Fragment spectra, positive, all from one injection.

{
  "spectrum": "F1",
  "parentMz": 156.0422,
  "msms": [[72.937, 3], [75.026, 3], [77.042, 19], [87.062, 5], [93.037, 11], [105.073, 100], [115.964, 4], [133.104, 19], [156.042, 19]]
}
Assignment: Likely inorganic or metal-containing ion. This scan alone may not settle the call. (p = 0.78). tR 210 s.

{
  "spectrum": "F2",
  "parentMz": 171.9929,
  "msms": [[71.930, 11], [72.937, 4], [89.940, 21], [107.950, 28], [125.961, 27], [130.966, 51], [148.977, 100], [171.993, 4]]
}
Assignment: Likely inorganic or metal-containing ion. (p = 0.80). tR 219 s.

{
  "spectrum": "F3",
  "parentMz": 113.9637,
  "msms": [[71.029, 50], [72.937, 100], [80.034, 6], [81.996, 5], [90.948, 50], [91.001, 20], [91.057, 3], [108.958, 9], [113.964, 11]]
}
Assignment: Probably not a sample metabolite as such: iron adduct ion, FeC2H4NO+. (p = 0.97). tR 220 s.

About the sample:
Acquired on: Q Exactive
Preparation in this study: Fungal mycelium culture extract, LC-MS/MS on Q Exactive with Scherzo column and inclusion list for leucinostatins and streptomycins; inter-sample blank injections.
Sample metadata: run type: standard; method: Q Exactive, Scherzo column
Title: Fungal symbiont annotation validation
Repository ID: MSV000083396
